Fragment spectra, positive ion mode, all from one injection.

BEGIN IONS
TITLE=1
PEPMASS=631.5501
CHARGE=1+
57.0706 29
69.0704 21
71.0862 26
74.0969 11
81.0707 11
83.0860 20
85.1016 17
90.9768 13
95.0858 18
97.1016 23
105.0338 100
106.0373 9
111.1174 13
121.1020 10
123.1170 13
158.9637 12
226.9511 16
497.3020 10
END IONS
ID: Small ions: 111.1174 C8H15+, 97.1016 C7H13+, 95.0858 C7H11+, 85.1016 C6H13+, 83.0860 C6H11+. It comes off at 777 s.

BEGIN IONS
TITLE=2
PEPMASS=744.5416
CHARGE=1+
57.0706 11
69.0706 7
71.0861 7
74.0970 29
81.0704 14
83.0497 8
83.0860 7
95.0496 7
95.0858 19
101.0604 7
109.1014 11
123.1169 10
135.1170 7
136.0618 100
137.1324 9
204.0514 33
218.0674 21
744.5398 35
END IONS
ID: Small ions: 137.1324 C10H17+, 136.0618 C5H6N5+, 109.1014 C8H13+, 95.0858 C7H11+, 81.0704 C6H9+. It comes off at 772 s.

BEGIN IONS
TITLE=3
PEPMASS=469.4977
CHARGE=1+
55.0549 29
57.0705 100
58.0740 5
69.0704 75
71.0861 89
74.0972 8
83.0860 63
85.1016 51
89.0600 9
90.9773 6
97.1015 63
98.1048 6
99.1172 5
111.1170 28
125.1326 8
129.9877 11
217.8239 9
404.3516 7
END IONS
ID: Main product ions: 71.0861 C5H11+, 57.0705 C4H9+. Ion C31H65O2+, likely [M+H]+ of C31H64O2; structure open. Class: Fatty Acyls. Estimated probability 0.82. It comes off at 775 s.
Ranked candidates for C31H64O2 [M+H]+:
hentriacontane-1,16-diol, CCCCCCCCCCCCCCCC(O)CCCCCCCCCCCCCCCO, p=8%
OCCCCCCCCCCCCCCCCCCCCCCCCCCCCCCCO (in silico), p=7%
other, p=85%

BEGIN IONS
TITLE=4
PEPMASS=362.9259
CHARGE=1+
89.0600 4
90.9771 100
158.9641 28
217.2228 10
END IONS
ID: Reads as salt cluster ion (C5H5O10Na6+). Estimated probability 0.94. It comes off at 773 s.

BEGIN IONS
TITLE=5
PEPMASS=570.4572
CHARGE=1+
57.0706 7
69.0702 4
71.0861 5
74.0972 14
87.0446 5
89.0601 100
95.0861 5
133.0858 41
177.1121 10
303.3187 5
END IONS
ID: Main product ions: 177.1121 C8H17O4+, 89.0601 C4H9O2+, 71.0861 C5H11+, 57.0706 C4H9+. Tentative composition C29H64NO9+. Estimated probability 0.83. It comes off at 777 s.
Ranked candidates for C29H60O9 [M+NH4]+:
CCCCCCCCCCCCCOCCOCCOCCOCCOCCOCCOCCOCCO, p=19%
other, p=81%

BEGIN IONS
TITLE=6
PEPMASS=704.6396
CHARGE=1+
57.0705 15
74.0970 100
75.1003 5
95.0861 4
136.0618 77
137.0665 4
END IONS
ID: Tentative composition C41H86NO7+. This ion alone may not settle the call. Estimated probability 0.54. It comes off at 772 s.

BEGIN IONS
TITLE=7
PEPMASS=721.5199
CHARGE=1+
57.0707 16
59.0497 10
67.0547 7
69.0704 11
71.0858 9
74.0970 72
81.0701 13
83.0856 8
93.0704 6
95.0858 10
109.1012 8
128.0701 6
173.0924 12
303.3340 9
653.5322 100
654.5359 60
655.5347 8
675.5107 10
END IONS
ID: Small ions: 173.0924 C7H13N2O3+, 95.0858 C7H11+, 81.0701 C6H9+, 71.0858 C5H11+, 69.0704 C5H9+. It comes off at 772 s.

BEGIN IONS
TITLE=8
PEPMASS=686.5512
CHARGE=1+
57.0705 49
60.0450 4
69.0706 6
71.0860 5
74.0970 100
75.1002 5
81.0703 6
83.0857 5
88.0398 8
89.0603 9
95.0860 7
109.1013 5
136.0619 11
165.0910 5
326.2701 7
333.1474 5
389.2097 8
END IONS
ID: Small ions: 136.0619 C5H6N5+, 95.0860 C7H11+, 89.0603 C4H9O2+, 88.0398 C3H6NO2+, 81.0703 C6H9+. It comes off at 771 s.

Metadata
Source given for the study: environmental samples
Instrument: Q Exactive HF
Preparation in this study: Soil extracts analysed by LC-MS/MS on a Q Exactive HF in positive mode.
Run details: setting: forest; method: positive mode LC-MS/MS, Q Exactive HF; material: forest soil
Title: Tuebingen Forest Soil Meta-Metabolome
Keywords: Soil, Meta-Metabolome
